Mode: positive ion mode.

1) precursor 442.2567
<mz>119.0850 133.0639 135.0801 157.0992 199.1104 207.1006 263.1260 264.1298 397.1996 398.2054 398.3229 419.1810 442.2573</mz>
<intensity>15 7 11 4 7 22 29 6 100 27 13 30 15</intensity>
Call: Losses from the precursor: C2H7N to 397.1996. Low-mass fragments fit 119.0850 C9H11+. tR 1.2 min.

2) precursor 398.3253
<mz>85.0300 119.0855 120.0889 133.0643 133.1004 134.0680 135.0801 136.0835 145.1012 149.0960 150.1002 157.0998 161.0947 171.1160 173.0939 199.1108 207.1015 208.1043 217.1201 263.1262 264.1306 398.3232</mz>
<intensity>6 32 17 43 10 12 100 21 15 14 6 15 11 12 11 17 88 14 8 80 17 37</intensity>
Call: Ion formula probably C23H44NO4+. Confidence 0.57. tR 1.2 min.
Fragment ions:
119.0855 = C9H11+
133.0643 = C9H9O+
133.1004 = C10H13+
135.0801 = C9H11O+
145.1012 = C11H13+
149.0960 = C10H13O+
157.0998 = C12H13+
161.0947 = C11H13O+
171.1160 = C13H15+
199.1108 = C14H15O+
207.1015 = C12H15O3+
217.1201 = C14H17O2+
398.3232 = C23H44NO4+ (precursor)

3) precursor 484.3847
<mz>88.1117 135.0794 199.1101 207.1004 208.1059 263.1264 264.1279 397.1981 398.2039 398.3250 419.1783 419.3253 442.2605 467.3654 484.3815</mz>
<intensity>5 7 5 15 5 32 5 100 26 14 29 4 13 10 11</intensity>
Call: Ion formula probably C24H54NO8+. A better scan would help confirm this. Some main peaks are unassigned, so the spectrum may be mixed. tR 1.2 min.

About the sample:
Sample origin: Homo sapiens
Material: plasma
Dataset: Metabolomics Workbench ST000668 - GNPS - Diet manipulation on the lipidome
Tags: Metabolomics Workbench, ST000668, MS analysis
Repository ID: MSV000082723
